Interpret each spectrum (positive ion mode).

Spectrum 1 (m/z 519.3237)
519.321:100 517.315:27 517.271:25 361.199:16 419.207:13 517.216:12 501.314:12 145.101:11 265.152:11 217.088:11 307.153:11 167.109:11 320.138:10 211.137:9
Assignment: Neutral losses: H2O to 501.314. Fragments with one fitting formula: 145.101 C11H13+. Retention time: 263 s.

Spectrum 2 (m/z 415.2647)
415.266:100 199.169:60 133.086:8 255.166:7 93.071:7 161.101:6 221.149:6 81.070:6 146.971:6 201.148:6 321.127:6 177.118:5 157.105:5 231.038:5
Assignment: Fragments with one fitting formula: 93.071 C7H9+, 81.070 C6H9+. Retention time: 341 s.

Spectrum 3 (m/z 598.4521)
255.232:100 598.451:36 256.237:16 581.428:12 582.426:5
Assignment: Likely CCCCCCCCCCCCCC(=O)OCCOCCOCCOCCOCCOCCOCCOCCO or a close isomer (C30H60O10, [M+NH4]+). Likely class: Fatty Acyls. (p = 0.71). Retention time: 421 s.
Chance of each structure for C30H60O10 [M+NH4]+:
  CCCCCCCCCCCCCC(=O)OCCOCCOCCOCCOCCOCCOCCOCCO, p=71%
  not listed, p=29%
Annotated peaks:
  255.232 = C16H31O2+
  581.428 = C30H61O10+ (loss of NH3)
  598.451 = precursor

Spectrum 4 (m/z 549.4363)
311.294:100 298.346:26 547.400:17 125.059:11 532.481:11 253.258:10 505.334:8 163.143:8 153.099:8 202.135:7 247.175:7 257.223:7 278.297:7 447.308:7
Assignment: C30H61O8+; most likely C30H60O8 as [M+H]+. No structure assigned. This scan alone may not settle the call. (p = 0.77). Retention time: 496 s.
Chance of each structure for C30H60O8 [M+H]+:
  CCCCCCCCCCCCCCCCCC(=O)OCCOCCOCCOCCOCCOCCO, p=26%
  not listed, p=74%
Annotated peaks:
  125.059 = C7H9O2+
  311.294 = C20H39O2+

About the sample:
Sample origin: Homo sapiens
MS platform: maXis
Preparation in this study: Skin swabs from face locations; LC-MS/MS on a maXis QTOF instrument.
This injection: material: facial skin swab; time: end of washout, week 4; treatment: no cleanser (washout, water only)
Title: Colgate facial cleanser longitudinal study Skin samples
Keywords: Facial cleanser, skin, temporal
Repository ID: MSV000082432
